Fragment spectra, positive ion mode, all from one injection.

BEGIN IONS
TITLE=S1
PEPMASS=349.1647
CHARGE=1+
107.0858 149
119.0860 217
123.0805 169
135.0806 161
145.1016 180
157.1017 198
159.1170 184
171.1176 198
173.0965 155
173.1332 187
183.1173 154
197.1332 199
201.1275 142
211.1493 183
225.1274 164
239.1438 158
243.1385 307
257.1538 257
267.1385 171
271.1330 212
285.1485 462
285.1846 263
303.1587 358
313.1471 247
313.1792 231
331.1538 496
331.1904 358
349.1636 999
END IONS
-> Low-mass fragments fit 173.1332 C13H17+, 171.1176 C13H15+, 159.1170 C12H15+, 135.0806 C9H11O+, 123.0805 C8H11O+, 119.0860 C9H11+, 107.0858 C8H11+. RT 7.2 min.

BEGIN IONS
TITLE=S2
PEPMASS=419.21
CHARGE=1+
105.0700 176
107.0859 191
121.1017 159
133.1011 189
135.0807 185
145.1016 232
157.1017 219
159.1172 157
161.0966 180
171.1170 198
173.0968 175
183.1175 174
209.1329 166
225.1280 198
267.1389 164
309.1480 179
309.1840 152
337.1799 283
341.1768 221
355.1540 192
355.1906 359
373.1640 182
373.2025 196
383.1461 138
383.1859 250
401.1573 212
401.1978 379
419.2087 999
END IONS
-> Low-mass fragments fit 171.1170 C13H15+, 159.1172 C12H15+, 135.0807 C9H11O+, 133.1011 C10H13+, 121.1017 C9H13+, 107.0859 C8H11+, 105.0700 C8H9+. RT 7.2 min.

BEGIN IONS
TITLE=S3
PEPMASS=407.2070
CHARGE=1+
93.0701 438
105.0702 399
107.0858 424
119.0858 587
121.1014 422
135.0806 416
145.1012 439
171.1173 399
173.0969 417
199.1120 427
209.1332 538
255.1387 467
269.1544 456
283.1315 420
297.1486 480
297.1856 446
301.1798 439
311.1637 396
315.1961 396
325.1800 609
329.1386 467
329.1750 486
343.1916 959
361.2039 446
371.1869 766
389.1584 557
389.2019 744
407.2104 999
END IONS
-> Low-mass fragments fit 171.1173 C13H15+, 135.0806 C9H11O+, 121.1014 C9H13+, 119.0858 C9H11+, 107.0858 C8H11+, 105.0702 C8H9+, 93.0701 C7H9+. RT 7.2 min.

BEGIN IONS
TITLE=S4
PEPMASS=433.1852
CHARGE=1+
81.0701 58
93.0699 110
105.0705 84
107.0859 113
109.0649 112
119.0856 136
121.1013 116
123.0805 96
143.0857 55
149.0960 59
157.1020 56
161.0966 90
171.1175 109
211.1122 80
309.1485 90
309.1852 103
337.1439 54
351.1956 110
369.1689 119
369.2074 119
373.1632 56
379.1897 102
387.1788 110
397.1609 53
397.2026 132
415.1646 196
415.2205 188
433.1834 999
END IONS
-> Low-mass fragments fit 171.1175 C13H15+, 149.0960 C10H13O+, 143.0857 C11H11+, 123.0805 C8H11O+, 121.1013 C9H13+, 119.0856 C9H11+, 109.0649 C7H9O+, 107.0859 C8H11+, 105.0705 C8H9+, 93.0699 C7H9+, 81.0701 C6H9+. RT 7.3 min.

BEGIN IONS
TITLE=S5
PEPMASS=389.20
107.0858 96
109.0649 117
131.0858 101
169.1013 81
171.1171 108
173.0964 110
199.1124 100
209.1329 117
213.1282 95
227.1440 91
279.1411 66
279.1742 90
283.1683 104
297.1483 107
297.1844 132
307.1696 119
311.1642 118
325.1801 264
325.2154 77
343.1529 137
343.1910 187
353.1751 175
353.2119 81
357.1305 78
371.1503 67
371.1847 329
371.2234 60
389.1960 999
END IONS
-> Reads as metal adduct ion. Estimated probability 0.61. RT 7.3 min.

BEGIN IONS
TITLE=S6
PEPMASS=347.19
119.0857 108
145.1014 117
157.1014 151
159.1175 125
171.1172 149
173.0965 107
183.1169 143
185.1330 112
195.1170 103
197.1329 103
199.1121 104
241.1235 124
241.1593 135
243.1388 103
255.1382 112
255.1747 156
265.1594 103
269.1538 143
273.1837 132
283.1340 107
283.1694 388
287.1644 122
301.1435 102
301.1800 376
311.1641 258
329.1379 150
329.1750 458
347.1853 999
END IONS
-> Low-mass fragments fit 171.1172 C13H15+, 159.1175 C12H15+, 119.0857 C9H11+. RT 7.3 min.

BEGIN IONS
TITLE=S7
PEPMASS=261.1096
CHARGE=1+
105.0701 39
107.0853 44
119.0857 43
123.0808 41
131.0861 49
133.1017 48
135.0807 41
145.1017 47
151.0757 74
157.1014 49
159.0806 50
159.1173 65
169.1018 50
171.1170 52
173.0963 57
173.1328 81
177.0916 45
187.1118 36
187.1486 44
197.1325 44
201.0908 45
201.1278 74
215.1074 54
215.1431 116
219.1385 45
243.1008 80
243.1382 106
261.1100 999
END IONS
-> Low-mass fragments fit 159.1173 C12H15+, 151.0757 C9H11O2+, 135.0807 C9H11O+, 133.1017 C10H13+, 131.0861 C10H11+, 123.0808 C8H11O+, 119.0857 C9H11+, 107.0853 C8H11+, 105.0701 C8H9+. RT 7.3 min.

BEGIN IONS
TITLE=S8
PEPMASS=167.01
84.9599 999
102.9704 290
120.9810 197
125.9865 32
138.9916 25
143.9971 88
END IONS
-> Likely calcium adduct ion: CaC3H8N2O2Na+. Estimated probability 0.86. RT 7.4 min.

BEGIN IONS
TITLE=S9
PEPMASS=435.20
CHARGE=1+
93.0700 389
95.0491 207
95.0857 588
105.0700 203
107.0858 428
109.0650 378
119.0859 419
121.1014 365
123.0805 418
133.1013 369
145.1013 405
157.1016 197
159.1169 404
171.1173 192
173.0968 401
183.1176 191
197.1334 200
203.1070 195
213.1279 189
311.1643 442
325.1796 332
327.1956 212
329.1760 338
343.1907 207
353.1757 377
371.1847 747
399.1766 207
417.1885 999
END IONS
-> Low-mass fragments fit 171.1173 C13H15+, 159.1169 C12H15+, 133.1013 C10H13+, 123.0805 C8H11O+, 121.1014 C9H13+, 119.0859 C9H11+, 109.0650 C7H9O+, 107.0858 C8H11+, 105.0700 C8H9+, 95.0857 C7H11+, 95.0491 C6H7O+, 93.0700 C7H9+. RT 7.4 min.

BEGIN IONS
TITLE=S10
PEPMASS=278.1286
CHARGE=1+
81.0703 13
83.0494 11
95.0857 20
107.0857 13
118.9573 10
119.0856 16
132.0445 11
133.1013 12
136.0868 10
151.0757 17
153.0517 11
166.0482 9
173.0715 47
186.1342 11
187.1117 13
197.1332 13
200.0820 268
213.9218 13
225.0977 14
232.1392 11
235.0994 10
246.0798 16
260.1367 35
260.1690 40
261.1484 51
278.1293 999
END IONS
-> Low-mass fragments fit 119.0856 C9H11+, 95.0857 C7H11+. RT 7.4 min.

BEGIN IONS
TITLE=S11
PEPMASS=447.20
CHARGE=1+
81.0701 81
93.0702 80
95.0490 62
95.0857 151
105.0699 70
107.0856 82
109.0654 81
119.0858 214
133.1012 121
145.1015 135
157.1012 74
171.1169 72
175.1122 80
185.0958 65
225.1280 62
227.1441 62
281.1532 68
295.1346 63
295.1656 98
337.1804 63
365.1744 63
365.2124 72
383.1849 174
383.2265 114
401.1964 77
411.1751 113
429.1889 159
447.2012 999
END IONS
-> Low-mass fragments fit 171.1169 C13H15+, 133.1012 C10H13+, 119.0858 C9H11+, 109.0654 C7H9O+, 107.0856 C8H11+, 105.0699 C8H9+, 95.0857 C7H11+, 95.0490 C6H7O+, 93.0702 C7H9+, 81.0701 C6H9+. RT 7.4 min.

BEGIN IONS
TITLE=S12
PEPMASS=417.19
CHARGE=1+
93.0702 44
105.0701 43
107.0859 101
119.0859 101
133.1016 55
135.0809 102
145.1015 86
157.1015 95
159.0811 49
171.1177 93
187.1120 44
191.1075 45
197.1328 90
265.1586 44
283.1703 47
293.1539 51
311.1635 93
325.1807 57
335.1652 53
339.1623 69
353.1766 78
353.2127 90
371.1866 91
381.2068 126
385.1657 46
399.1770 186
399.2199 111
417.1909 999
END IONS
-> Low-mass fragments fit 171.1177 C13H15+, 135.0809 C9H11O+, 133.1016 C10H13+, 119.0859 C9H11+, 107.0859 C8H11+, 105.0701 C8H9+, 93.0702 C7H9+. RT 7.5 min.

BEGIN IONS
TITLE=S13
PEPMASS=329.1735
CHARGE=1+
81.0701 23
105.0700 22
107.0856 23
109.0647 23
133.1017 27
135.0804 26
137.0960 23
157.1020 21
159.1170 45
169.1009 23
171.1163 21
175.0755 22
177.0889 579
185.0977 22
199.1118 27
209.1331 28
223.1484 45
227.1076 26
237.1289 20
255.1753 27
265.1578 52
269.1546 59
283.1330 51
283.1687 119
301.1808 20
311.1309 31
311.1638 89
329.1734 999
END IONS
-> Low-mass fragments fit 159.1170 C12H15+. RT 7.5 min.

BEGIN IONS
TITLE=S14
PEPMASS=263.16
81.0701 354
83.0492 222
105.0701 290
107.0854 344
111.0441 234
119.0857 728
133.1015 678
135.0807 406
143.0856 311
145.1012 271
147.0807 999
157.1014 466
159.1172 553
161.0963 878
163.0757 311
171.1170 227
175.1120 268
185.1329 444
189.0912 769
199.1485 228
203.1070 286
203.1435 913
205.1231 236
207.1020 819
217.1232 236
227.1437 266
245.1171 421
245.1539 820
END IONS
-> Low-mass fragments fit 159.1172 C12H15+, 111.0441 C6H7O2+, 107.0854 C8H11+, 83.0492 C5H7O+, 81.0701 C6H9+. RT 7.5 min.

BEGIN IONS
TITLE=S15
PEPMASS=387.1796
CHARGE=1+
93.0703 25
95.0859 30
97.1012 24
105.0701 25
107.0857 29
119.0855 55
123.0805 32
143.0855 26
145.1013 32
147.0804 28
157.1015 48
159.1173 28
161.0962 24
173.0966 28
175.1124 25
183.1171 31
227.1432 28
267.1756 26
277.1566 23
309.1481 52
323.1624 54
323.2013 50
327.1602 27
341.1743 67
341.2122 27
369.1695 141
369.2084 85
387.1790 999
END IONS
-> Low-mass fragments fit 159.1173 C12H15+, 143.0855 C11H11+, 123.0805 C8H11O+, 119.0855 C9H11+, 107.0857 C8H11+, 105.0701 C8H9+, 97.1012 C7H13+, 95.0859 C7H11+, 93.0703 C7H9+. RT 7.5 min.

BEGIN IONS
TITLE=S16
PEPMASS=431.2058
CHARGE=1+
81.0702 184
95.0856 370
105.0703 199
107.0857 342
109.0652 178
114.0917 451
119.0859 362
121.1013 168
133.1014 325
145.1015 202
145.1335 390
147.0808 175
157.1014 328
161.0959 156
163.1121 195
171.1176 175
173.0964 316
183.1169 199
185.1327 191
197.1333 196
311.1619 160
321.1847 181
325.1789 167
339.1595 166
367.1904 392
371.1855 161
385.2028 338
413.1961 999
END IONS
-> Low-mass fragments fit 171.1176 C13H15+, 163.1121 C11H15O+, 145.1335 C7H17N2O+, 133.1014 C10H13+, 121.1013 C9H13+, 119.0859 C9H11+, 114.0917 C6H12NO+, 109.0652 C7H9O+, 107.0857 C8H11+, 105.0703 C8H9+, 95.0856 C7H11+, 81.0702 C6H9+. RT 7.6 min.

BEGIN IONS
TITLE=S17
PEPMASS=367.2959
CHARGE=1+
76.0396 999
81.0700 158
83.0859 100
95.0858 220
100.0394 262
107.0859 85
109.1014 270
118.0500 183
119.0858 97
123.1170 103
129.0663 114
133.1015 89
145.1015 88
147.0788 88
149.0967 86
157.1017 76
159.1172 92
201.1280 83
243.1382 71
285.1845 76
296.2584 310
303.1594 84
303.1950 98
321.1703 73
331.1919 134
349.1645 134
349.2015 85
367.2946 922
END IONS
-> Low-mass fragments fit 159.1172 C12H15+, 149.0967 C10H13O+, 133.1015 C10H13+, 129.0663 C5H9N2O2+, 123.1170 C9H15+, 119.0858 C9H11+, 118.0500 C4H8NO3+, 109.1014 C8H13+, 107.0859 C8H11+, 100.0394 C4H6NO2+, 95.0858 C7H11+, 83.0859 C6H11+, 81.0700 C6H9+, 76.0396 C2H6NO2+. RT 7.6 min.

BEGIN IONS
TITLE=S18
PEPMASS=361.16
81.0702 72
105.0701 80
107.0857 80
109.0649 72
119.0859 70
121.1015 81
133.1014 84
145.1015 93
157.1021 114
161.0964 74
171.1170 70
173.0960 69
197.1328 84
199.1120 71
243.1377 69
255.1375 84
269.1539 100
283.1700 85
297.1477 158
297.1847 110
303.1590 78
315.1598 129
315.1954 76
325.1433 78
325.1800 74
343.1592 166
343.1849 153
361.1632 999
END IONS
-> Likely calcium adduct ion: CaC15H31NO4S+. Estimated probability 0.56. RT 7.6 min.

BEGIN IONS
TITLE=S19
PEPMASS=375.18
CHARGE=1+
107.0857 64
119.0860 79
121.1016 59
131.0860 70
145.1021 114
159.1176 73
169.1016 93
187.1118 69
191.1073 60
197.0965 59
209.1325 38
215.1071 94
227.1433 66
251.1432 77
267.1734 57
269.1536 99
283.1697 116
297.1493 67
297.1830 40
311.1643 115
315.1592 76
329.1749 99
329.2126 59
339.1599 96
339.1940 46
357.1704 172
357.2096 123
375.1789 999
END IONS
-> Low-mass fragments fit 169.1016 C13H13+, 159.1176 C12H15+, 131.0860 C10H11+, 121.1016 C9H13+, 119.0860 C9H11+, 107.0857 C8H11+. RT 7.7 min.

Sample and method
Source given for the study: environmental samples
Mass spectrometer: Q Exactive
This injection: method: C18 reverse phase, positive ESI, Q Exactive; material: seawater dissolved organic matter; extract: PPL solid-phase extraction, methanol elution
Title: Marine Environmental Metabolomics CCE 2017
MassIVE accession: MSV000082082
